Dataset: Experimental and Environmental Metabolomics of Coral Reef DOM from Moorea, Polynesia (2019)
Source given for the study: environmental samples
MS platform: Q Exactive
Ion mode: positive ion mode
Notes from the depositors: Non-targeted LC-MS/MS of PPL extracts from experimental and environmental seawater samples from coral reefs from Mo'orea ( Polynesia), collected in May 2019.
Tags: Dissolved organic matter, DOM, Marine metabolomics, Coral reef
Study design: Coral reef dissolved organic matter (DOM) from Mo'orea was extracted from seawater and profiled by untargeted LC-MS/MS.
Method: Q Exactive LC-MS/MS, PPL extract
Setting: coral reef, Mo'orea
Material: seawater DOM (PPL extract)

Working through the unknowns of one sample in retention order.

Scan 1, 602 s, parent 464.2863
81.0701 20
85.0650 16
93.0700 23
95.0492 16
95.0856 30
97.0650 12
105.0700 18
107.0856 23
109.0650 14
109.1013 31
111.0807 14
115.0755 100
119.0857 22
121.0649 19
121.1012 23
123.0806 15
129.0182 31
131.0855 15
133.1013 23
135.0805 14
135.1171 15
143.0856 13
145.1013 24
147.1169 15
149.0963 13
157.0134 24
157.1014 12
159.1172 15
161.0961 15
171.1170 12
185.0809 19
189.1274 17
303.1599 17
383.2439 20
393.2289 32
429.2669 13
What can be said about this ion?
Best ion formula, uncertain: C22H42NO9+. Confidence 0.64.
Peaks:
- 81.0701: C6H9+
- 85.0650: C5H9O+
- 93.0700: C7H9+
- 95.0492: C6H7O+
- 95.0856: C7H11+
- 97.0650: C6H9O+
- 105.0700: C8H9+
- 107.0856: C8H11+
- 109.0650: C7H9O+
- 109.1013: C8H13+
- 111.0807: C7H11O+
- 115.0755: C6H11O2+
- 119.0857: C9H11+
- 121.0649: C8H9O+
- 121.1012: C9H13+
- 123.0806: C8H11O+
- 129.0182: C5H5O4+
- 131.0855: C10H11+
- 133.1013: C10H13+
- 135.0805: C9H11O+
- 135.1171: C10H15+
- 143.0856: C11H11+
- 145.1013: C11H13+
- 147.1169: C11H15+
- 149.0963: C10H13O+
- 157.0134: C6H5O5+
- 157.1014: C12H13+
- 159.1172: C12H15+
- 161.0961: C11H13O+
- 171.1170: C13H15+
- 185.0809: C9H13O4+
- 189.1274: C13H17O+
- 383.2439: C21H35O6+ (loss of CH7NO3)
- 393.2289: C22H33O6+ (loss of H9NO3)

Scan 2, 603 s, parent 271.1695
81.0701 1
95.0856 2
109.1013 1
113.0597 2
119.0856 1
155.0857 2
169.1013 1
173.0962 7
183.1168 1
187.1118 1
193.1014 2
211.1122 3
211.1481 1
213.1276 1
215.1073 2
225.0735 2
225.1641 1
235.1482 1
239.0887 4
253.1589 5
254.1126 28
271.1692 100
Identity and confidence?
Ion formula C18H23O2+; adduct and structure open.

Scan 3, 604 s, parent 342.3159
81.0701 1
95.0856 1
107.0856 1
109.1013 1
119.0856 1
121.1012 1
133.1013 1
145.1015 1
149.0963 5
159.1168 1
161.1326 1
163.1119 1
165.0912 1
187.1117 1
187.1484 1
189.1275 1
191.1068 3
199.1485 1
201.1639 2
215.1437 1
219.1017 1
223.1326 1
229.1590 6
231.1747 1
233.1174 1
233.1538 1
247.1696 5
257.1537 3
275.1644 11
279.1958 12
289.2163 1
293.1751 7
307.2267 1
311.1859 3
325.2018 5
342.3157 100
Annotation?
By mass alone: 161.1326 C12H17+, 159.1168 C12H15+, 145.1015 C11H13+, 133.1013 C10H13+, 121.1012 C9H13+, 119.0856 C9H11+, 109.1013 C8H13+, 107.0856 C8H11+, 95.0856 C7H11+, 81.0701 C6H9+. No formula scored well. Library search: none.

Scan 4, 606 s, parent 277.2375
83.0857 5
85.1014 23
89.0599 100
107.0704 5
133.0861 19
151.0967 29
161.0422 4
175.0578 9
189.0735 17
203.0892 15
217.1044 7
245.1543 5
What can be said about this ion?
Tentatively 2-[2-(2-nonoxyethoxy)ethoxy]ethanol, CCCCCCCCCOCCOCCOCCO (C15H32O4, [M+H]+). Class: Organooxygen compounds. Confidence 0.70.
Peaks:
- 83.0857: C6H11+ (loss of C9H22O4)
- 85.1014: C6H13+ (loss of C9H20O4)
- 107.0704: C4H11O3+ (loss of C11H22O)
- 151.0967: C6H15O4+ (loss of C9H18)
Ranked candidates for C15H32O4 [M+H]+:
- 2-[2-(2-nonoxyethoxy)ethoxy]ethanol, CCCCCCCCCOCCOCCOCCO, p=70%
- 2-[2-[2-(2-methyloctoxy)ethoxy]ethoxy]ethanol, CCCCCCC(C)COCCOCCOCCO, p=3%
- other, p=27%

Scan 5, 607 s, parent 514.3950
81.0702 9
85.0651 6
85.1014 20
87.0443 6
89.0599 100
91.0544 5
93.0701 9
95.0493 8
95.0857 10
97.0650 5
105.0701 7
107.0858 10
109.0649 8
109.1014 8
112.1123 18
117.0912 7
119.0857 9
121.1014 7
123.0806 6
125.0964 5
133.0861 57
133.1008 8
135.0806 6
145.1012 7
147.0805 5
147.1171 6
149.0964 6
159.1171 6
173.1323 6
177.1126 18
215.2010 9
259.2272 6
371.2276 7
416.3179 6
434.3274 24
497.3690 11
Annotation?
[M+NH4]+ of C25H52O9; a weak lead is CCCCCCCCCOCCOCCOCCOCCOCCOCCOCCOCCO or something close to it. Class: Organooxygen compounds. Confidence 0.50.
Peaks:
- 81.0702: C6H9+
- 85.0651: C5H9O+
- 85.1014: C6H13+
- 87.0443: C4H7O2+
- 89.0599: C4H9O2+
- 91.0544: C7H7+
- 93.0701: C7H9+
- 95.0493: C6H7O+
- 95.0857: C7H11+
- 97.0650: C6H9O+
- 105.0701: C8H9+
- 107.0858: C8H11+
- 109.0649: C7H9O+
- 109.1014: C8H13+
- 117.0912: C6H13O2+
- 119.0857: C9H11+
- 121.1014: C9H13+
- 123.0806: C8H11O+
- 125.0964: C8H13O+
- 133.0861: C6H13O3+
- 133.1008: C10H13+
- 135.0806: C9H11O+
- 145.1012: C11H13+
- 147.0805: C10H11O+
- 147.1171: C11H15+
- 149.0964: C10H13O+
- 159.1171: C12H15+
- 173.1323: C13H17+
- 177.1126: C8H17O4+
- 215.2010: C13H27O2+
- 259.2272: C15H31O3+
- 371.2276: C16H35O9+ (loss of C9H21N)
- 497.3690: C25H53O9+ (loss of NH3)
Ranked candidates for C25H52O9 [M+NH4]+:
- CCCCCCCCCOCCOCCOCCOCCOCCOCCOCCOCCO, p=27%
- other, p=73%

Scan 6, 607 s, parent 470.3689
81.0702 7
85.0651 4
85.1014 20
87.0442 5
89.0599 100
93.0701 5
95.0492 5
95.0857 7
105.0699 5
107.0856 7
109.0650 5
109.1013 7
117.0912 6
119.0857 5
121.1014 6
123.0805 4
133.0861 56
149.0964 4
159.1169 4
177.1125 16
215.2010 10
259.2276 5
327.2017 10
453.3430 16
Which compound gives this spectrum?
[M+NH4]+ of C23H48O8; a weak lead is CCCCCCCCCOCCOCCOCCOCCOCCOCCOCCO or something close to it. Class: Organooxygen compounds. Confidence 0.51.
Peaks:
- 81.0702: C6H9+
- 85.0651: C5H9O+
- 85.1014: C6H13+
- 87.0442: C4H7O2+
- 89.0599: C4H9O2+
- 93.0701: C7H9+
- 95.0492: C6H7O+
- 95.0857: C7H11+
- 105.0699: C8H9+
- 107.0856: C8H11+
- 109.0650: C7H9O+
- 109.1013: C8H13+
- 117.0912: C6H13O2+
- 119.0857: C9H11+
- 121.1014: C9H13+
- 123.0805: C8H11O+
- 133.0861: C6H13O3+
- 149.0964: C10H13O+
- 159.1169: C12H15+
- 177.1125: C8H17O4+
- 215.2010: C13H27O2+
- 327.2017: C14H31O8+ (loss of C9H21N)
- 453.3430: C23H49O8+ (loss of NH3)
Ranked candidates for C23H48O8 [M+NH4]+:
- CCCCCCCCCOCCOCCOCCOCCOCCOCCOCCO, p=27%
- other, p=73%

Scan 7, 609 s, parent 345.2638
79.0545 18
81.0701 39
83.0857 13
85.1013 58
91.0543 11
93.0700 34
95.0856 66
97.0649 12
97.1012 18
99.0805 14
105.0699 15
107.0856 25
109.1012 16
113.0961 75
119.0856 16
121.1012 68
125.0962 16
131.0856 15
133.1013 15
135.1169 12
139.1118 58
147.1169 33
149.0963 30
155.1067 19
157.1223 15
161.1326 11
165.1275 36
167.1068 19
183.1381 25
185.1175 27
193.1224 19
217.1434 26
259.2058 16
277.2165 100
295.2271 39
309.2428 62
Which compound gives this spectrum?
Tentatively the lipid FA 18:1;O3 methyl ester (C19H36O5, [M+H]+). Confidence 0.54.
Peaks:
- 79.0545: C6H7+
- 81.0701: C6H9+
- 83.0857: C6H11+
- 85.1013: C6H13+
- 91.0543: C7H7+
- 93.0700: C7H9+
- 95.0856: C7H11+
- 97.0649: C6H9O+
- 97.1012: C7H13+
- 99.0805: C6H11O+
- 105.0699: C8H9+
- 107.0856: C8H11+
- 109.1012: C8H13+
- 113.0961: C7H13O+
- 119.0856: C9H11+
- 121.1012: C9H13+
- 125.0962: C8H13O+
- 131.0856: C10H11+
- 133.1013: C10H13+
- 135.1169: C10H15+
- 139.1118: C9H15O+
- 147.1169: C11H15+ (loss of C8H22O5)
- 149.0963: C10H13O+ (loss of C9H24O4)
- 155.1067: C9H15O2+ (loss of C10H22O3)
- 157.1223: C9H17O2+ (loss of C10H20O3)
- 161.1326: C12H17+ (loss of C7H20O5)
- 165.1275: C11H17O+ (loss of C8H20O4)
- 167.1068: C10H15O2+ (loss of C9H22O3)
- 183.1381: C11H19O2+ (loss of C8H18O3)
- 185.1175: C10H17O3+ (loss of C9H20O2)
- 217.1434: C11H21O4+ (loss of C8H16O)
- 259.2058: C18H27O+ (loss of CH10O4)
- 277.2165: C18H29O2+ (loss of CH8O3)
- 295.2271: C18H31O3+ (loss of CH6O2)
- 309.2428: C19H33O3+ (loss of 2 H2O)

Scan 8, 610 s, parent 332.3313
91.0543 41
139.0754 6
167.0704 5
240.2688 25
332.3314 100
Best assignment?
[M]+ of C23H42N; a weak lead is Benzyl-dimethyl-tetradecylammonium, CCCCCCCCCCCCCC[N+](C)(C)Cc1ccccc1 or something close to it. Class: Benzene and substituted derivatives. Confidence 0.63.
Peaks:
- 91.0543: C7H7+
- 240.2688: C16H34N+ (loss of C7H8)
- 332.3314: C23H42N+ (precursor)
Ranked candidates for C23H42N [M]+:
- Benzyl-dimethyl-tetradecylammonium, CCCCCCCCCCCCCC[N+](C)(C)Cc1ccccc1, p=63%
- other, p=37%

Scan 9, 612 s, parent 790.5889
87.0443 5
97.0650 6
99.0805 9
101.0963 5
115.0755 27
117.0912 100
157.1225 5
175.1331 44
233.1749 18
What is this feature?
Likely CC(O)COC(C)COC(C)COC(C)COC(C)COC(C)COC(C)COC(C)COC(C)COC(C)COC(C)COC(C)COC(C)CO (C39H80O14, [M+NH4]+). Class: Organooxygen compounds. Confidence 0.76.
Peaks:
- 87.0443: C4H7O2+
- 97.0650: C6H9O+
- 99.0805: C6H11O+
- 101.0963: C6H13O+
- 115.0755: C6H11O2+
- 117.0912: C6H13O2+
- 157.1225: C9H17O2+
- 175.1331: C9H19O3+
- 233.1749: C12H25O4+
Ranked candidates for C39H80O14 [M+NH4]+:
- CC(O)COC(C)COC(C)COC(C)COC(C)COC(C)COC(C)COC(C)COC(C)COC(C)COC(C)COC(C)COC(C)CO, p=76%
- other, p=24%

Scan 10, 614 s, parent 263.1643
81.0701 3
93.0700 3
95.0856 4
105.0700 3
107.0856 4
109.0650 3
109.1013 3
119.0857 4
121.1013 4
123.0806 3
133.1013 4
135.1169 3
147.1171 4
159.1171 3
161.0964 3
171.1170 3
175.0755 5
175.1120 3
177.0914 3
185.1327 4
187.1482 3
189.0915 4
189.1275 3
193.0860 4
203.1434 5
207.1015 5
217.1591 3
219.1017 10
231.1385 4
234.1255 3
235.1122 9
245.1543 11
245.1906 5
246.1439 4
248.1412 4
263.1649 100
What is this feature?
C16H23O3+; most likely C16H22O3 as [M+H]+. No structure assigned. Confidence 0.87.
Peaks:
- 81.0701: C6H9+ (loss of C10H14O3)
- 93.0700: C7H9+ (loss of C9H14O3)
- 95.0856: C7H11+ (loss of C9H12O3)
- 105.0700: C8H9+ (loss of C8H14O3)
- 107.0856: C8H11+ (loss of C8H12O3)
- 109.0650: C7H9O+ (loss of C9H14O2)
- 109.1013: C8H13+ (loss of C8H10O3)
- 119.0857: C9H11+ (loss of C7H12O3)
- 121.1013: C9H13+ (loss of C7H10O3)
- 123.0806: C8H11O+ (loss of C8H12O2)
- 133.1013: C10H13+ (loss of C6H10O3)
- 135.1169: C10H15+ (loss of C6H8O3)
- 147.1171: C11H15+ (loss of C5H8O3)
- 159.1171: C12H15+ (loss of C4H8O3)
- 161.0964: C11H13O+ (loss of C5H10O2)
- 171.1170: C13H15+ (loss of C3H8O3)
- 175.0755: C11H11O2+ (loss of C5H12O)
- 175.1120: C12H15O+ (loss of C4H8O2)
- 177.0914: C11H13O2+ (loss of C5H10O)
- 185.1327: C14H17+ (loss of C2H6O3)
- 187.1482: C14H19+ (loss of C2H4O3)
- 189.0915: C12H13O2+ (loss of C4H10O)
- 189.1275: C13H17O+ (loss of C3H6O2)
- 193.0860: C11H13O3+ (loss of C5H10)
- 203.1434: C14H19O+ (loss of C2H4O2)
- 207.1015: C12H15O3+ (loss of C4H8)
- 217.1591: C15H21O+ (loss of CH2O2)
- 219.1017: C13H15O3+ (loss of C3H8)
- 231.1385: C15H19O2+ (loss of CH4O)
- 234.1255: C14H18O3+•
- 245.1543: C16H21O2+ (loss of H2O)
- 248.1412: C15H20O3+•
- 263.1649: C16H23O3+ (precursor)

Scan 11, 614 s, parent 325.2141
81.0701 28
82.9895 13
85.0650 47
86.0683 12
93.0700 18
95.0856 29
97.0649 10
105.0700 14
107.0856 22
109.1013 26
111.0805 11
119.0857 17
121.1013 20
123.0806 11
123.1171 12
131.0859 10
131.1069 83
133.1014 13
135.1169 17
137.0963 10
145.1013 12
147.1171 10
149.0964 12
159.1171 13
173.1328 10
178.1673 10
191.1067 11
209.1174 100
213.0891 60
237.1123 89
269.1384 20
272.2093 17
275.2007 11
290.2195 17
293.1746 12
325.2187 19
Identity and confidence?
By mass alone: 173.1328 C13H17+, 159.1171 C12H15+, 149.0964 C10H13O+, 147.1171 C11H15+, 145.1013 C11H13+, 137.0963 C9H13O+, 135.1169 C10H15+, 133.1014 C10H13+, 131.1069 C7H15O2+, 131.0859 C10H11+, 123.1171 C9H15+, 123.0806 C8H11O+, 121.1013 C9H13+, 119.0857 C9H11+, 111.0805 C7H11O+, 109.1013 C8H13+, 107.0856 C8H11+, 105.0700 C8H9+, 97.0649 C6H9O+, 95.0856 C7H11+, 93.0700 C7H9+, 85.0650 C5H9O+, 81.0701 C6H9+. No formula scored well. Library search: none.

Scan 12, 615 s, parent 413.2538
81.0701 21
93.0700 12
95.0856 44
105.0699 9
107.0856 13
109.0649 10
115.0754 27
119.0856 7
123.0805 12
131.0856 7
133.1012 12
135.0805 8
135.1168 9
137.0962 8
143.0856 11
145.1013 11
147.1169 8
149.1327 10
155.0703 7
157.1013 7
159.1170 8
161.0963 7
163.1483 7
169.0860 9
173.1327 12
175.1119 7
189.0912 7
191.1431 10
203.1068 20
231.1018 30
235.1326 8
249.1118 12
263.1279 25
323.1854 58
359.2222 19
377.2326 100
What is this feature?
C22H37O7+; most likely C22H36O7 as [M+H]+. No structure assigned. Confidence 0.87.
Peaks:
- 81.0701: C6H9+
- 93.0700: C7H9+
- 95.0856: C7H11+
- 105.0699: C8H9+
- 107.0856: C8H11+
- 109.0649: C7H9O+
- 115.0754: C6H11O2+
- 119.0856: C9H11+
- 123.0805: C8H11O+
- 131.0856: C10H11+
- 133.1012: C10H13+
- 135.0805: C9H11O+
- 135.1168: C10H15+
- 137.0962: C9H13O+
- 143.0856: C11H11+
- 145.1013: C11H13+
- 147.1169: C11H15+
- 149.1327: C11H17+
- 155.0703: C8H11O3+
- 157.1013: C12H13+
- 159.1170: C12H15+
- 161.0963: C11H13O+
- 163.1483: C12H19+
- 169.0860: C9H13O3+
- 173.1327: C13H17+
- 175.1119: C12H15O+
- 189.0912: C12H13O2+
- 191.1431: C13H19O+
- 203.1068: C13H15O2+
- 235.1326: C14H19O3+ (loss of C8H18O4)
- 323.1854: C18H27O5+ (loss of C4H10O2)
- 359.2222: C22H31O4+ (loss of 3 H2O)
- 377.2326: C22H33O5+ (loss of 2 H2O)

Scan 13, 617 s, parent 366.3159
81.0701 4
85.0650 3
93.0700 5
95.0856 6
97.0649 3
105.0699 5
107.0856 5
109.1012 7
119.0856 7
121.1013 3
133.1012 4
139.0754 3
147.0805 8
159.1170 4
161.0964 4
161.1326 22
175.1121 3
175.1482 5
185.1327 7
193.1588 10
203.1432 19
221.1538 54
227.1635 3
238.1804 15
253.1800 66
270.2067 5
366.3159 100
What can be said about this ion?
Best ion formula, uncertain: C26H40N+. This scan alone may not settle the call. Much of the strong signal is not assigned to this ion.

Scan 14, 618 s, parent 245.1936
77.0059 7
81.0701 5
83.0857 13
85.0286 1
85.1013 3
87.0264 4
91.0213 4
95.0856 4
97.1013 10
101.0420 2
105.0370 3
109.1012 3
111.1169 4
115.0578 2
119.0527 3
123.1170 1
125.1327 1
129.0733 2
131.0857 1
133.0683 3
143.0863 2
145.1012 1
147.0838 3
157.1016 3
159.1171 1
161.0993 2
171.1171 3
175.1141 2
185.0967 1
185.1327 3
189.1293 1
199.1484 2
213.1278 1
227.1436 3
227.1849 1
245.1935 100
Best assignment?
C14H29OS+; most likely C14H28OS as [M+H]+. No structure assigned. Confidence 0.88.
Peaks:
- 77.0059: C2H5OS+ (loss of C12H24)
- 81.0701: C6H9+ (loss of C8H20OS)
- 83.0857: C6H11+ (loss of C8H18OS)
- 85.1013: C6H13+ (loss of C8H16OS)
- 87.0264: C4H7S+ (loss of C10H22O)
- 91.0213: C3H7OS+ (loss of C11H22)
- 95.0856: C7H11+ (loss of C7H18OS)
- 97.1013: C7H13+ (loss of C7H16OS)
- 101.0420: C5H9S+ (loss of C9H20O)
- 105.0370: C4H9OS+ (loss of C10H20)
- 109.1012: C8H13+ (loss of C6H16OS)
- 111.1169: C8H15+ (loss of C6H14OS)
- 115.0578: C6H11S+ (loss of C8H18O)
- 119.0527: C5H11OS+ (loss of C9H18)
- 123.1170: C9H15+ (loss of C5H14OS)
- 125.1327: C9H17+ (loss of C5H12OS)
- 129.0733: C7H13S+ (loss of C7H16O)
- 133.0683: C6H13OS+ (loss of C8H16)
- 147.0838: C7H15OS+ (loss of C7H14)
- 161.0993: C8H17OS+ (loss of C6H12)
- 245.1935: C14H29OS+ (precursor)

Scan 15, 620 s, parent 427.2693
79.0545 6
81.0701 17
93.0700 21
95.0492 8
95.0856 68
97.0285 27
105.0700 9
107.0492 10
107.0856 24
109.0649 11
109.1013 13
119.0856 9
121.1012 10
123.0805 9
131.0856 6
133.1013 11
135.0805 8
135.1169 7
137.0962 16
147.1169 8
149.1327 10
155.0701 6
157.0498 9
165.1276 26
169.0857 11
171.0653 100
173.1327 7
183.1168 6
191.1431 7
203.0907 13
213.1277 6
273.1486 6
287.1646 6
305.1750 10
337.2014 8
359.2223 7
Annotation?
C23H39O7+; most likely C23H38O7 as [M+H]+. No structure assigned. Confidence 0.87.
Peaks:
- 79.0545: C6H7+
- 81.0701: C6H9+
- 93.0700: C7H9+
- 95.0492: C6H7O+
- 95.0856: C7H11+
- 97.0285: C5H5O2+
- 105.0700: C8H9+
- 107.0492: C7H7O+
- 107.0856: C8H11+
- 109.0649: C7H9O+
- 109.1013: C8H13+
- 119.0856: C9H11+
- 121.1012: C9H13+
- 123.0805: C8H11O+
- 131.0856: C10H11+
- 133.1013: C10H13+
- 135.0805: C9H11O+
- 135.1169: C10H15+
- 137.0962: C9H13O+
- 147.1169: C11H15+
- 149.1327: C11H17+
- 155.0701: C8H11O3+
- 157.0498: C7H9O4+
- 165.1276: C11H17O+
- 169.0857: C9H13O3+
- 171.0653: C8H11O4+
- 173.1327: C13H17+
- 183.1168: C14H15+
- 191.1431: C13H19O+
- 203.0907: C9H15O5+
- 213.1277: C15H17O+
- 337.2014: C19H29O5+ (loss of C4H10O2)
- 359.2223: C22H31O4+ (loss of CH8O3)
